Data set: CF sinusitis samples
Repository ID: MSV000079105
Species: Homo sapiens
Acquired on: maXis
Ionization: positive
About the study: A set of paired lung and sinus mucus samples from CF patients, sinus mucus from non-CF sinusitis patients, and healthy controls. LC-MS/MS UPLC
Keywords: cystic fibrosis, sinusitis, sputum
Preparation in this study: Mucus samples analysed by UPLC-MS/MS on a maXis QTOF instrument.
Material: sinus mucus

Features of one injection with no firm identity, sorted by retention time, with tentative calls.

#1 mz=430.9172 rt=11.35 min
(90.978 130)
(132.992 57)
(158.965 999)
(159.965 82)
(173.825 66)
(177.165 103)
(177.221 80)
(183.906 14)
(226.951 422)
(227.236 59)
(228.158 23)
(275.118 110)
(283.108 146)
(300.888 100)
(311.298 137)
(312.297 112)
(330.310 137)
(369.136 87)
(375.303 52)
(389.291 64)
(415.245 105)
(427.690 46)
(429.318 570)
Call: Reads as inorganic or metal-containing ion.

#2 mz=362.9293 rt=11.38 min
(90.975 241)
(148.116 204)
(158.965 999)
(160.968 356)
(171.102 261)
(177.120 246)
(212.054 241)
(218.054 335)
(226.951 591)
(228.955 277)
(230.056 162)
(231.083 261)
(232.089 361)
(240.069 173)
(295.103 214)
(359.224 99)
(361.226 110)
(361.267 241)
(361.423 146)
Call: Reads as inorganic or metal-containing ion. A better scan would help confirm this.

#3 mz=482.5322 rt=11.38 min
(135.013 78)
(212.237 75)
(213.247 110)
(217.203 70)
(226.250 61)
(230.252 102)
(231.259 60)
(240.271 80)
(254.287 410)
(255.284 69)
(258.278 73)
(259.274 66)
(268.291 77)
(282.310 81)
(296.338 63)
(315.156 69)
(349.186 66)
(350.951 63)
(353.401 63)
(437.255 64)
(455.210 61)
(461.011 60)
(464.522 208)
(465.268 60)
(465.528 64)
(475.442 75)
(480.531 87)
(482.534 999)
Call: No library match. Candidate ion formulas, none certain: C32H68NO+, score 0.39. Mass differences fit H2O to 464.522.

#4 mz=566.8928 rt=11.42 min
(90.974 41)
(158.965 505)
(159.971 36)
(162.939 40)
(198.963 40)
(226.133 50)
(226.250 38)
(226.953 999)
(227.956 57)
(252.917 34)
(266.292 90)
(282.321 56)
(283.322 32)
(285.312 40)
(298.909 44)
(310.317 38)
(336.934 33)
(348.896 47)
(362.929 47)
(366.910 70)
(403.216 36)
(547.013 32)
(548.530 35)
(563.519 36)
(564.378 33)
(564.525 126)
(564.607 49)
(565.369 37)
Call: Reads as inorganic or metal-containing ion.

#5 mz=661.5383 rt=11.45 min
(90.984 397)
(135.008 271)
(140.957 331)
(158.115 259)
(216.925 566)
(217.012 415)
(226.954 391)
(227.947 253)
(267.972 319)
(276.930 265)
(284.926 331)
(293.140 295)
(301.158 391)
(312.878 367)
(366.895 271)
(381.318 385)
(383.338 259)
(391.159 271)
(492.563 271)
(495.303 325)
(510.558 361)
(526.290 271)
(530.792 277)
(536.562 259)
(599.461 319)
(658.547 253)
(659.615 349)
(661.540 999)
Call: Reads as inorganic or metal-containing ion.

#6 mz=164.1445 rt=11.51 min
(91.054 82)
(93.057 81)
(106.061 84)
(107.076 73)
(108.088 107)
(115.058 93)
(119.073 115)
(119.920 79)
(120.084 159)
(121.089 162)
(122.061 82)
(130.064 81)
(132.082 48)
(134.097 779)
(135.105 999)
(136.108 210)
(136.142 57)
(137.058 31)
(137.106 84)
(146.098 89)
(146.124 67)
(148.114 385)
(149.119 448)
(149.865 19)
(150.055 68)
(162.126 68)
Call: Likely formula C11H17N ([M+H]+, ion C11H18N+). A better scan would help confirm this.
Peak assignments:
91.054 C7H7+ loss of C4H11N
121.089 C8H11N+•
134.097 C9H12N+ loss of C2H6
135.105 C9H13N+•

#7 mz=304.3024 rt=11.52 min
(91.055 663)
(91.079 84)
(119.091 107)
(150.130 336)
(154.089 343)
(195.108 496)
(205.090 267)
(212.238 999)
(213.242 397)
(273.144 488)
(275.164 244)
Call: Ion formula C21H38N+; adduct and structure open. Some main peaks are unassigned, so the spectrum may be mixed.

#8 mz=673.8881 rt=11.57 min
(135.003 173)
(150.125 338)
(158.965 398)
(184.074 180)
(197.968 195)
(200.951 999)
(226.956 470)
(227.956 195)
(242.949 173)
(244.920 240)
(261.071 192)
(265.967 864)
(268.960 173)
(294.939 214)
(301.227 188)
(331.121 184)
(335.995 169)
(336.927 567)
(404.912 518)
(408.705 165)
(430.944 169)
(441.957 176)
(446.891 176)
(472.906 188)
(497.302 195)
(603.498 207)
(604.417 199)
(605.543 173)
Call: Reads as inorganic or metal-containing ion.

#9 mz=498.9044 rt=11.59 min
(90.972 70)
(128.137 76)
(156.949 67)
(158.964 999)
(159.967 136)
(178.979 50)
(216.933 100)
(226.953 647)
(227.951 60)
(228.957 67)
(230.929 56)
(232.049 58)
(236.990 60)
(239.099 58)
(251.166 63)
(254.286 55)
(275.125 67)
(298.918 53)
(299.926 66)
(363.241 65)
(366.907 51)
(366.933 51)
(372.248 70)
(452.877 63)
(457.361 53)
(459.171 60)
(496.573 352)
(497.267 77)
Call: Reads as inorganic or metal-containing ion.

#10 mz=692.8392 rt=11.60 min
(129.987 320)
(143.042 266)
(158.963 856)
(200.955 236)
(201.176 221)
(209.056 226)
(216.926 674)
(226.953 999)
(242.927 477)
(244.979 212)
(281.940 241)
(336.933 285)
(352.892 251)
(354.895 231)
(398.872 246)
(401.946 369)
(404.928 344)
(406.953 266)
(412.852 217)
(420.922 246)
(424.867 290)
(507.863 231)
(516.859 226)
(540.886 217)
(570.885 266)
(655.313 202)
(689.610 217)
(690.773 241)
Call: Reads as inorganic or metal-containing ion.

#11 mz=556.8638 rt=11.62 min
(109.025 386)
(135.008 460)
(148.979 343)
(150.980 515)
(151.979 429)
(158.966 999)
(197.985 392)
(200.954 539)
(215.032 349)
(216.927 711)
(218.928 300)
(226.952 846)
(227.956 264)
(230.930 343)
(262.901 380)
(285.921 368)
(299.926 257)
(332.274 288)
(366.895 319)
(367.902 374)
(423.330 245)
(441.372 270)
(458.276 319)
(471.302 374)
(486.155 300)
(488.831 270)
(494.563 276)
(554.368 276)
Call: Reads as inorganic or metal-containing ion.

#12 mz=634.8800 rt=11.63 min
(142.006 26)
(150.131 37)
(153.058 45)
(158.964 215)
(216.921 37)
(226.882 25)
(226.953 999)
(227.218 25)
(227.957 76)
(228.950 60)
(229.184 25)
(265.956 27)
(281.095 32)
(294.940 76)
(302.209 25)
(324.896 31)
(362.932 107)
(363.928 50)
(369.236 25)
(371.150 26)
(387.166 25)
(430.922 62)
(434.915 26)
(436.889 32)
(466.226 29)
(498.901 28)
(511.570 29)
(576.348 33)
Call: Reads as inorganic or metal-containing ion.

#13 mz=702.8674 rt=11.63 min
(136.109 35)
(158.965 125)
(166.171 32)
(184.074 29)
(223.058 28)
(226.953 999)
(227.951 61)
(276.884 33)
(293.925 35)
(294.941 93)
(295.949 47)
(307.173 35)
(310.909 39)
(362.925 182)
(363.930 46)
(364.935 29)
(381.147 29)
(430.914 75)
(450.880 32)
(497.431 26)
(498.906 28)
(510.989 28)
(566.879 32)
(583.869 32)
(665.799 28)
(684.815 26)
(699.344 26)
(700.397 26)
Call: Likely salt cluster ion: C7H14O21P2Na9+.

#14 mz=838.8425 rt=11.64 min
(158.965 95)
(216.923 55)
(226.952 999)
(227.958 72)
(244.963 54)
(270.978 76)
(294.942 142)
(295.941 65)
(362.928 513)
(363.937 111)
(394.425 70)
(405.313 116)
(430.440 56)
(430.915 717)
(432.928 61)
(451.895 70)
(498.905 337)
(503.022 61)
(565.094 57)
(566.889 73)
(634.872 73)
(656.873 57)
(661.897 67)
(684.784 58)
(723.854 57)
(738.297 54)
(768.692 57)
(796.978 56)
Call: Likely salt cluster ion: C12H12O24Na13+.

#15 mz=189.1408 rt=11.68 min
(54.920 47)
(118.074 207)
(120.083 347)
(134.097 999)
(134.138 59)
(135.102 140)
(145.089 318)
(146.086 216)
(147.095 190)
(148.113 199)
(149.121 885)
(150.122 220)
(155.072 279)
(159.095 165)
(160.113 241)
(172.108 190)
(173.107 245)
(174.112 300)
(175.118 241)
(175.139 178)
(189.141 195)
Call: Likely formula C12H16N2 ([M+H]+, ion C12H17N2+).
Structure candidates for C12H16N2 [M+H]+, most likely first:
0.35 3-(N-ethyl-3-methylanilino)propanenitrile, CCN(CCC#N)c1cccc(C)c1
0.65 none of these
Peak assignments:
134.097 C9H12N+ loss of C3H5N
145.089 C10H11N+•
146.086 C9H10N2+•
148.113 C10H14N+ loss of C2H3N
149.121 C10H15N+•
160.113 C11H14N+ loss of CH3N
189.141 precursor

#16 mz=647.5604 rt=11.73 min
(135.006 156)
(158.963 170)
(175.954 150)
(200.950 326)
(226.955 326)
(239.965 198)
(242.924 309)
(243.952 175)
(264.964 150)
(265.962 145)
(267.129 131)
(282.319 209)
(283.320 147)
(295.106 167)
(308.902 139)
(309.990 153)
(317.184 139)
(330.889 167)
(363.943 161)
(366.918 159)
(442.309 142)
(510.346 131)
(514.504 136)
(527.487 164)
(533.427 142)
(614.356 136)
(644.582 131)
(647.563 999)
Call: Reads as inorganic or metal-containing ion.

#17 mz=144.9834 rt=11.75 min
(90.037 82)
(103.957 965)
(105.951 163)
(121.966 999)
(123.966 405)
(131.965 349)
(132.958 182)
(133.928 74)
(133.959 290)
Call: Reads as inorganic or metal-containing ion.

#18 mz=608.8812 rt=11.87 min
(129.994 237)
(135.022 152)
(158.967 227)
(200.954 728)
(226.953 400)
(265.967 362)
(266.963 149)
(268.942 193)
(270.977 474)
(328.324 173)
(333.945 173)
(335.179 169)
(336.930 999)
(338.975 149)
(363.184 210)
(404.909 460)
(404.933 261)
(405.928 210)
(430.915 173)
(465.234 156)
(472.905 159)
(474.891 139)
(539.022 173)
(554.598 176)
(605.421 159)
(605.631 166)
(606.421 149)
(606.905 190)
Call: Reads as inorganic or metal-containing ion.

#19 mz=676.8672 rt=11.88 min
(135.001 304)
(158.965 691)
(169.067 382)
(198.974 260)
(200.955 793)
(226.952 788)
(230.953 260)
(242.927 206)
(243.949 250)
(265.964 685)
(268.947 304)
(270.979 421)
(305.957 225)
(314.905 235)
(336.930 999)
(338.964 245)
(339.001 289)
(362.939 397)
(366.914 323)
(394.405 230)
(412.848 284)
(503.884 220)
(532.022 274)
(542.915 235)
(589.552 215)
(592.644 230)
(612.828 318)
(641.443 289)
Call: Reads as inorganic or metal-containing ion.
